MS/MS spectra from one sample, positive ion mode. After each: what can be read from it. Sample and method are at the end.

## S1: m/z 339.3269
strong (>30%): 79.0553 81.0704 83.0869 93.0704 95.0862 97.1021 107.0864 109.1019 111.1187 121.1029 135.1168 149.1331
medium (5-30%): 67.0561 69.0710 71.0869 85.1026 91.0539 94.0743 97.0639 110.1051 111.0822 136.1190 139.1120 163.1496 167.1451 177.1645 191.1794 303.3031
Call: Likely formula C22H42O2 ([M+H]+, ion C22H43O2+). Observed at 7.0 min.
Assigned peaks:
  177.1645 C13H21+
  163.1496 C12H19+
  149.1331 C11H17+
  139.1120 C9H15O+
  135.1168 C10H15+
  109.1019 C8H13+
  107.0864 C8H11+
  97.1021 C7H13+
  95.0862 C7H11+
  93.0704 C7H9+
  91.0539 C7H7+
  85.1026 C6H13+
  83.0869 C6H11+
  81.0704 C6H9+
  79.0553 C6H7+
  69.0710 C5H9+

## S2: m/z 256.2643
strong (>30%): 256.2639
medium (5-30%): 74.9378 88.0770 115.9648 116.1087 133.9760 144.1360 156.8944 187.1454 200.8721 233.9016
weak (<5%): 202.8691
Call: Tentative composition C16H34NO+. Observed at 6.3 min.

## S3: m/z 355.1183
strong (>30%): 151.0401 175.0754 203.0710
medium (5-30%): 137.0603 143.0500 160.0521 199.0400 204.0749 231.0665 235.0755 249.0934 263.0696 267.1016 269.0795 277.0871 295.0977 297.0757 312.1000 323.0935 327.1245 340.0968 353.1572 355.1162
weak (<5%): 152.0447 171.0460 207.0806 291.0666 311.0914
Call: Likely formula C20H18O6 ([M+H]+, ion C20H19O6+). Observed at 3.6 min.
Assigned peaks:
  355.1162 precursor
  327.1245 C19H19O5+ (CO lost)
  323.0935 C19H15O5+ (CH4O lost)
  312.1000 C18H16O5+•
  295.0977 C18H15O4+ (C2H4O2 lost)
  291.0666 C18H11O4+ (C2H8O2 lost)
  277.0871 C18H13O3+ (C2H6O3 lost)
  249.0934 C17H13O2+
  231.0665 C13H11O4+
  207.0806 C15H11O+
  203.0710 C12H11O3+
  199.0400 C12H7O3+
  175.0754 C11H11O2+
  160.0521 C10H8O2+•
  151.0401 C8H7O3+
  143.0500 C10H7O+
  137.0603 C8H9O2+
Possible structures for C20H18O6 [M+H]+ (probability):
  Preussidone, COc1cc(C2=CC(=O)C(C)(c3ccc(O)c(OC)c3)C2=O)ccc1O, p=0.18
  COc1cc(C2Oc3c(OC)cc(C=CC=O)cc3C2C=O)ccc1O, p=0.08
  COc1cc(C=C(C=O)C(C=O)=Cc2ccc(O)c(OC)c2)ccc1O, p=0.05
  COc1cc(-c2oc(-c3ccc(O)c(OC)c3)c(C=O)c2C)ccc1O (in silico), p=0.03
  none of these, p=0.66

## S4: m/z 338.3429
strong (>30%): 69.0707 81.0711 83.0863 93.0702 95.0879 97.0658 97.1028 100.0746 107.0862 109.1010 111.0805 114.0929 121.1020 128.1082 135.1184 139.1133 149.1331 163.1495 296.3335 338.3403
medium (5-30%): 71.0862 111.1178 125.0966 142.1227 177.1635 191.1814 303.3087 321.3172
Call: Mass differences fit NH3 to 321.3172, C2H2O to 296.3335. Fragments with one fitting formula: 128.1082 C7H14NO+, 125.0966 C8H13O+, 121.1020 C9H13+, 111.1178 C8H15+, 107.0862 C8H11+, 97.0658 C6H9O+, 93.0702 C7H9+, 83.0863 C6H11+, 71.0862 C5H11+, 69.0707 C5H9+. No confident formula. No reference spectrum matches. Observed at 7.9 min.

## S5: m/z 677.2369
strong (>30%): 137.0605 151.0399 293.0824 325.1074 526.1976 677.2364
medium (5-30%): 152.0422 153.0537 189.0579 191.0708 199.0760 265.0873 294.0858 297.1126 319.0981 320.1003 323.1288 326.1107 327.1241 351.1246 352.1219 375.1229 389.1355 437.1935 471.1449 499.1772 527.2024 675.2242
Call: Formula candidates: C38H38NaO10+ 0.15. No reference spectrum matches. Observed at 4.1 min.

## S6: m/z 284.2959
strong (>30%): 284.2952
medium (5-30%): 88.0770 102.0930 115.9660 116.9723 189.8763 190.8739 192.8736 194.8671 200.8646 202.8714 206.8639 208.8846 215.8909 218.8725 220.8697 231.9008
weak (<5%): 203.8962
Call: Tentative composition C18H38NO+. A better scan would help confirm this. Observed at 7.1 min.

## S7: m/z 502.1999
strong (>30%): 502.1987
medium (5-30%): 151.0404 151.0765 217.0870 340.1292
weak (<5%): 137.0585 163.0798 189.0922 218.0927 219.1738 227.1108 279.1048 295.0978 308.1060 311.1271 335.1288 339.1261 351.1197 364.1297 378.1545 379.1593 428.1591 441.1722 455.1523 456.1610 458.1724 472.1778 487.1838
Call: Mass differences fit C2H6O to 456.1610. Fragments with one fitting formula: 151.0765 C9H11O2+. No confident formula. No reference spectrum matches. Observed at 5.1 min.

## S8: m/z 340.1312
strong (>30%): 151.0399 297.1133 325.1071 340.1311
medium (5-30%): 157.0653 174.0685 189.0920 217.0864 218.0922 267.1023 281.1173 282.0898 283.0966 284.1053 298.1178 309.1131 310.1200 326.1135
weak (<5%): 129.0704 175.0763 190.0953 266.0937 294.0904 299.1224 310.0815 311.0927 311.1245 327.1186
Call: Probably not a sample metabolite as such: calcium adduct ion, CaC14H24N2O5+. Observed at 4.1 min.

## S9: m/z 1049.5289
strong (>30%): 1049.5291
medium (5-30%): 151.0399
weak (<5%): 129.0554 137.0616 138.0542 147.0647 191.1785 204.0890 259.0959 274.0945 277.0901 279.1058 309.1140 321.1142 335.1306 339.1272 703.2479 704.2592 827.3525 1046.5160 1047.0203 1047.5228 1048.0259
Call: The ion is C52H82NaO20+. This ion alone may not settle the call. Observed at 3.7 min.

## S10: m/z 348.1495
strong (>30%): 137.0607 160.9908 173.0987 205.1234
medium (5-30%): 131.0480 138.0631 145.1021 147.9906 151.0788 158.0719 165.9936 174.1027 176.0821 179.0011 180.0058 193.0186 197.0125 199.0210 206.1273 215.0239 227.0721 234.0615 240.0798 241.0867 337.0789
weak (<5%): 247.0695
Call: Fragments with one fitting formula: 158.0719 C9H8N3+, 145.1021 C11H13+, 137.0607 C8H9O2+. No confident formula. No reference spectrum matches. Observed at 4.2 min.

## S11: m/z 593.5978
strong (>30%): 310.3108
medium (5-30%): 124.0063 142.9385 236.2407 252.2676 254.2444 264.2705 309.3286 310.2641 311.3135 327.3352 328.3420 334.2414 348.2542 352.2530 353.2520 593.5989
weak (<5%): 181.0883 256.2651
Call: [M+H]+ of C38H76N2O2; a weak lead is CCCCCCCCCCCCCCCCCC(=O)NCCNC(=O)CCCCCCCCCCCCCCCCC or something close to it. A better scan would help confirm this. Observed at 7.7 min.
Assigned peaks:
  593.5989 precursor
  310.3108 C20H40NO+
  309.3286 C20H41N2+
  264.2705 C18H34N+
  256.2651 C16H34NO+
Possible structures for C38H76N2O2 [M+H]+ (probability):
  CCCCCCCCCCCCCCCCCC(=O)NCCNC(=O)CCCCCCCCCCCCCCCCC, p=0.69
  N-(2-aminoethyl)-N-octadecanoyloctadecanamide, CCCCCCCCCCCCCCCCCC(=O)N(CCN)C(=O)CCCCCCCCCCCCCCCCC, p=0.04
  none of these, p=0.27

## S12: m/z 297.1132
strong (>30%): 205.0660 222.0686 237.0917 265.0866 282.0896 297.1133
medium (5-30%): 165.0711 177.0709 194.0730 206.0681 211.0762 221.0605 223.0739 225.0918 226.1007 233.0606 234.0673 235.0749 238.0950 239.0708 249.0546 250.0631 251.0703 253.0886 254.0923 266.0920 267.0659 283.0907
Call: Likely formula C18H16O4 ([M+H]+, ion C18H17O4+). Observed at 3.6 min.
Assigned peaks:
  297.1133 precursor
  282.0896 C17H14O4+•
  267.0659 C16H11O4+ (C2H6 lost)
  265.0866 C17H13O3+ (CH4O lost)
  250.0631 C16H10O3+•
  239.0708 C15H11O3+ (C3H6O lost)
  237.0917 C16H13O2+ (C2H4O2 lost)
  233.0606 C16H9O2+ (C2H8O2 lost)
  225.0918 C15H13O2+ (C3H4O2 lost)
  222.0686 C15H10O2+•
  221.0605 C15H9O2+ (C3H8O2 lost)
  211.0762 C14H11O2+ (C4H6O2 lost)
  205.0660 C15H9O+ (C3H8O3 lost)
  194.0730 C14H10O+•
  177.0709 C14H9+
  165.0711 C13H9+
Possible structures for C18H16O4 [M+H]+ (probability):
  5-(4-hydroxy-3-methoxyphenyl)-3-methoxynaphthalen-2-ol, COc1cc(-c2cccc3cc(O)c(OC)cc23)ccc1O, p=0.37
  Dehydroxymethylailanthoidol, C=Cc1cc(OC)c2oc(-c3ccc(O)c(OC)c3)cc2c1, p=0.11
  8-(4-hydroxy-3-methoxyphenyl)-3-methoxynaphthalen-2-ol, COc1cc(-c2cccc3cc(OC)c(O)cc23)ccc1O, p=0.09
  COc1ccc(C=Cc2cc(OC)c3ccoc3c2)cc1O, p=0.05
  COc1ccc(C=Cc2cc(OC)c3occc3c2)cc1O, p=0.05
  none of these, p=0.33

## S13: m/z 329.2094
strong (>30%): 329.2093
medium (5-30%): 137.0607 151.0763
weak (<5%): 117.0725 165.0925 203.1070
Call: Tentative composition C19H30NaO3+. Observed at 4.0 min.
Assigned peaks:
  329.2093 precursor
  203.1070 C13H15O2+
  165.0925 C10H13O2+
  151.0763 C9H11O2+
  137.0607 C8H9O2+
Possible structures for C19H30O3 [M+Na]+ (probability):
  8-Paradol, CCCCCCCCCC(=O)CCc1ccc(O)c(OC)c1, p=0.11
  none of these, p=0.89

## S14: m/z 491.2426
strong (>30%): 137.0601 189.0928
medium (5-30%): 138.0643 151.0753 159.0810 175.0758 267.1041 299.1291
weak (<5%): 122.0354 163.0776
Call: Tentative composition C30H35O6+. Observed at 5.2 min.
Assigned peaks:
  299.1291 C18H19O4+
  267.1041 C17H15O3+
  189.0928 C12H13O2+
  175.0758 C11H11O2+
  159.0810 C11H11O+
  151.0753 C9H11O2+
  137.0601 C8H9O2+

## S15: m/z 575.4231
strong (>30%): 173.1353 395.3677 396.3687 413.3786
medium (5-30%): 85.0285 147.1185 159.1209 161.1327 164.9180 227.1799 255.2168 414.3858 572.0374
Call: Fragments with one fitting formula: 161.1327 C12H17+, 85.0285 C4H5O2+. No confident formula. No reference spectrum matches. Observed at 6.0 min.

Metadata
Sample: a blank or control run
